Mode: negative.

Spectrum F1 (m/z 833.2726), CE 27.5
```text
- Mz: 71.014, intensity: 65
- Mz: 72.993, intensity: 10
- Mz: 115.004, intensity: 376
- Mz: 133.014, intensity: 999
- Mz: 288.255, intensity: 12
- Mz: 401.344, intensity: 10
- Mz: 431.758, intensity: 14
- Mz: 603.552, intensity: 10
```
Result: By mass alone: 115.004 C4H3O4-, 71.014 C3H3O2-. No confident formula. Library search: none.

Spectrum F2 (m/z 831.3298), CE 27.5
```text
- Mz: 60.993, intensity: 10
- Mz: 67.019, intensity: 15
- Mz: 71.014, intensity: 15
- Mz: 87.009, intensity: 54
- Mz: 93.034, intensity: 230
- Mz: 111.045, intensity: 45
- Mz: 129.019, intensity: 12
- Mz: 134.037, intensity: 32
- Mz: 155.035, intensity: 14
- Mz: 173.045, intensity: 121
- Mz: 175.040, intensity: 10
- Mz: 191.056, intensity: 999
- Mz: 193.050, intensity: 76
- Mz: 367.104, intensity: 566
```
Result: By mass alone: 93.034 C6H5O-, 87.009 C3H3O3-. No confident formula. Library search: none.

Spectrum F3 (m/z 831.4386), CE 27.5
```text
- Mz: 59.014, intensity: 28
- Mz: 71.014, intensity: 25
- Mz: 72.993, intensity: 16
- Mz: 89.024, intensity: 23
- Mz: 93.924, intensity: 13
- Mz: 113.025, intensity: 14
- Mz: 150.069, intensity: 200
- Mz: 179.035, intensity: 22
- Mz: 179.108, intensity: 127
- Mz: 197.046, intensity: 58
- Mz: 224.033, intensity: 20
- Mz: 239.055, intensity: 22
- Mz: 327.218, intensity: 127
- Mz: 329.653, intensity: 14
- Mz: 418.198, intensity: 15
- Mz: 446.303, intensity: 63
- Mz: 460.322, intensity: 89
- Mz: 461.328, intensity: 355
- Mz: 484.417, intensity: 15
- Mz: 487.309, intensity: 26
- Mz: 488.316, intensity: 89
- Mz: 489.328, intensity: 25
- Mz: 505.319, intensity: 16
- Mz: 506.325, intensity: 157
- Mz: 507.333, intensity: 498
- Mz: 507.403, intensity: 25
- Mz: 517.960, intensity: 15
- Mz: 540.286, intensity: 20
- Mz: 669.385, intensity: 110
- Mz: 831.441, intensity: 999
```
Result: C41H67O17-; most likely C41H68O17 as [M-H]-. No structure assigned.
Annotated peaks: 831.441 C41H67O17- precursor | 669.385 C35H57O12- | 507.333 C29H47O7- | 506.325 C29H46O7-• | 488.316 C29H44O6-• | 487.309 C29H43O6- | 461.328 C28H45O5- | 446.303 C27H42O5-• | 327.218 C18H31O5- | 197.046 C9H9O5- | 179.108 C11H15O2- | 179.035 C9H7O4- | 150.069 C9H10O2-• | 89.024 C3H5O3- | 71.014 C3H3O2- | 59.014 C2H3O2-

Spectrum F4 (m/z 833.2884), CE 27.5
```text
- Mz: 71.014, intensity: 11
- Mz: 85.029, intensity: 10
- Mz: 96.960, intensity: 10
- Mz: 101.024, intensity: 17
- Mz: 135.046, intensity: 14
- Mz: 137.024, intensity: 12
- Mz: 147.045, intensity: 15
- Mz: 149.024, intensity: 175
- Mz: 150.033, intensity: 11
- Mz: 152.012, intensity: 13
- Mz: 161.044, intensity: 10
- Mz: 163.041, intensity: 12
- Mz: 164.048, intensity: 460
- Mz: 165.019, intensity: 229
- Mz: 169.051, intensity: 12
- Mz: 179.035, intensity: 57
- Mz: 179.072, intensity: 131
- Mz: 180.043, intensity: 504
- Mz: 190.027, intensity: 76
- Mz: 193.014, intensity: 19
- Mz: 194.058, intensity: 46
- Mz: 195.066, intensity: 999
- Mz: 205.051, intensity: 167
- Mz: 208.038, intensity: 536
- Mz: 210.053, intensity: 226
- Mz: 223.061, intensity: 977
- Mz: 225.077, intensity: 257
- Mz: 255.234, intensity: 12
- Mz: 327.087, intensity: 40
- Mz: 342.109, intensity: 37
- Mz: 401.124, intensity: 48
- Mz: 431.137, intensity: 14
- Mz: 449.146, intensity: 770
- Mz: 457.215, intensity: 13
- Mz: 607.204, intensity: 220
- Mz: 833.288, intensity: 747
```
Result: Tentative composition C40H49O19-.
Annotated peaks: 833.288 C40H49O19- precursor | 607.204 C29H35O14- | 449.146 C22H25O10- | 401.124 C21H21O8- | 327.087 C18H15O6- | 225.077 C11H13O5- | 223.061 C11H11O5- | 210.053 C10H10O5-• | 208.038 C10H8O5-• | 205.051 C11H9O4- | 195.066 C10H11O4- | 180.043 C9H8O4-• | 179.072 C10H11O3- | 179.035 C9H7O4- | 165.019 C8H5O4- | 164.048 C9H8O3-• | 149.024 C8H5O3-

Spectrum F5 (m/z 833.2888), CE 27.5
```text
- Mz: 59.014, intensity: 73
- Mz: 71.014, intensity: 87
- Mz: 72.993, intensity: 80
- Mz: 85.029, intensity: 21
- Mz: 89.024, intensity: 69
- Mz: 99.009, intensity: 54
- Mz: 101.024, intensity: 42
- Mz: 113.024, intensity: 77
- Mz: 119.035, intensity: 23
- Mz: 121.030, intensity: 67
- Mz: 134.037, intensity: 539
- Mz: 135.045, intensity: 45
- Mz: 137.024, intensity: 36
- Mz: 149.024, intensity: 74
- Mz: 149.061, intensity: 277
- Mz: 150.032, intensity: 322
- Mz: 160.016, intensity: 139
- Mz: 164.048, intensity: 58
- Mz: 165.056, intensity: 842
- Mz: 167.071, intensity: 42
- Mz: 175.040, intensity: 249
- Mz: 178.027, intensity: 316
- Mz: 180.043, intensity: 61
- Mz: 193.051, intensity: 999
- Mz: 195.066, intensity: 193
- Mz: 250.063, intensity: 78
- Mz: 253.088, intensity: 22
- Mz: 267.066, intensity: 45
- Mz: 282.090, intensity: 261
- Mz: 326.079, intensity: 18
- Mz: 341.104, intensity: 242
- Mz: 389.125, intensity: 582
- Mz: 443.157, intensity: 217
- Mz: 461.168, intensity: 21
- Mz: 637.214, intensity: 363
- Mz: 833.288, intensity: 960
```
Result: Tentative composition C40H49O19-.
Annotated peaks: 833.288 C40H49O19- precursor | 637.214 C30H37O15- | 443.157 C20H27O11- | 389.125 C20H21O8- | 341.104 C19H17O6- | 282.090 C17H14O4-• | 267.066 C16H11O4- | 195.066 C10H11O4- | 193.051 C10H9O4- | 178.027 C9H6O4-• | 175.040 C10H7O3- | 167.071 C9H11O3- | 165.056 C9H9O3- | 150.032 C8H6O3-• | 149.061 C9H9O2- | 149.024 C8H5O3- | 135.045 C8H7O2- | 134.037 C8H6O2-• | 121.030 C7H5O2- | 113.024 C5H5O3- | 101.024 C4H5O3- | 99.009 C4H3O3- | 89.024 C3H5O3- | 72.993 C2HO3- | 71.014 C3H3O2- | 59.014 C2H3O2-

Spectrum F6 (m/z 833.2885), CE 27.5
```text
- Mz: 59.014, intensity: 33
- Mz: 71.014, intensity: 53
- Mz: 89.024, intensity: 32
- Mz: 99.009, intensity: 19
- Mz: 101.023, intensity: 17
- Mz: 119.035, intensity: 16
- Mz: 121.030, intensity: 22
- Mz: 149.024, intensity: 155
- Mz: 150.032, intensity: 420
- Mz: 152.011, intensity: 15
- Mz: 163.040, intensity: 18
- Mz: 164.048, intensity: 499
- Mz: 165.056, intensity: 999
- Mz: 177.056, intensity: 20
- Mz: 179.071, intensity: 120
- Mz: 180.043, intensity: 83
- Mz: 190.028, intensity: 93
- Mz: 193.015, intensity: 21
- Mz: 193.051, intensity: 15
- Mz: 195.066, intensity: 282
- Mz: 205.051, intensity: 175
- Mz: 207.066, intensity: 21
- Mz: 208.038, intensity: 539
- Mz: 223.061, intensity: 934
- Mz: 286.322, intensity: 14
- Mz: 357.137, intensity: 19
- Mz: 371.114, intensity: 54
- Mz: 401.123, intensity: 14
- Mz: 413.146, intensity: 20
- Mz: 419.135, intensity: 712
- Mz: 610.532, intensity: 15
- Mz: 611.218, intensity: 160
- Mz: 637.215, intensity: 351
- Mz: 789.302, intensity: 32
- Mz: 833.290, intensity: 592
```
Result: Tentative composition C40H49O19-.
Annotated peaks: 833.290 C40H49O19- precursor | 637.215 C30H37O15- | 611.218 C25H39O17- | 419.135 C21H23O9- | 371.114 C20H19O7- | 223.061 C11H11O5- | 208.038 C10H8O5-• | 205.051 C11H9O4- | 195.066 C10H11O4- | 179.071 C10H11O3- | 165.056 C9H9O3- | 164.048 C9H8O3-• | 150.032 C8H6O3-• | 149.024 C8H5O3- | 71.014 C3H3O2-

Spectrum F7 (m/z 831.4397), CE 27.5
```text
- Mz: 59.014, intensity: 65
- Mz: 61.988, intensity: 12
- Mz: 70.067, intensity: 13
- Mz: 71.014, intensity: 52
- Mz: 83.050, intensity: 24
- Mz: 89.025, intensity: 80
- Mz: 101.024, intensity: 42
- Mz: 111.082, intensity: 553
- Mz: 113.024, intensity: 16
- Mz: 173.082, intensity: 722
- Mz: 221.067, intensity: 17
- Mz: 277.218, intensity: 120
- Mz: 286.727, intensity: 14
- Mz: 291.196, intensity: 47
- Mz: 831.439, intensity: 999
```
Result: By mass alone: 111.082 C7H11O-, 101.024 C4H5O3-, 89.025 C3H5O3-, 71.014 C3H3O2-, 59.014 C2H3O2-. No confident formula. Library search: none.

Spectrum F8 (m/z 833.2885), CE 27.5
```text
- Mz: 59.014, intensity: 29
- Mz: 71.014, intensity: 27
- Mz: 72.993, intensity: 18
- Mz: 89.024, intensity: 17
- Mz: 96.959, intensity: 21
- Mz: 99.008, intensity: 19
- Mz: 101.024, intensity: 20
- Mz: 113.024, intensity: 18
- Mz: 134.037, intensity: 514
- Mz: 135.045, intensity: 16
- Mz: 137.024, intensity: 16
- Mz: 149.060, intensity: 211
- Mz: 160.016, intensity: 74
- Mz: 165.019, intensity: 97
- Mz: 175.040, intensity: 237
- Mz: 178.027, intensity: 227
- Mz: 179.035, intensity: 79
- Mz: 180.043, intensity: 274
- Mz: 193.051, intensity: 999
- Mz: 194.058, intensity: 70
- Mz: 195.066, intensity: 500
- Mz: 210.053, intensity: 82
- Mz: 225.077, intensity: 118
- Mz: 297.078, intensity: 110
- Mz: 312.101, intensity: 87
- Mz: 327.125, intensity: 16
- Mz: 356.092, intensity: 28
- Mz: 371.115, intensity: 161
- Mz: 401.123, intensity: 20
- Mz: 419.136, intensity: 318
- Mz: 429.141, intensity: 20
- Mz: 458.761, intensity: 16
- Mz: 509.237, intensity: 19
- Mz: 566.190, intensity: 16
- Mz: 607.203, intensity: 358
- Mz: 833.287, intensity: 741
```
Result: Tentative composition C40H49O19-.
Annotated peaks: 833.287 C40H49O19- precursor | 607.203 C29H35O14- | 419.136 C21H23O9- | 371.115 C20H19O7- | 297.078 C17H13O5- | 225.077 C11H13O5- | 195.066 C10H11O4- | 193.051 C10H9O4- | 180.043 C9H8O4-• | 179.035 C9H7O4- | 178.027 C9H6O4-• | 175.040 C10H7O3- | 165.019 C8H5O4- | 149.060 C9H9O2- | 134.037 C8H6O2-•

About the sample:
Source given for the study: Coptis chinensis
MS platform: Q Exactive
Study: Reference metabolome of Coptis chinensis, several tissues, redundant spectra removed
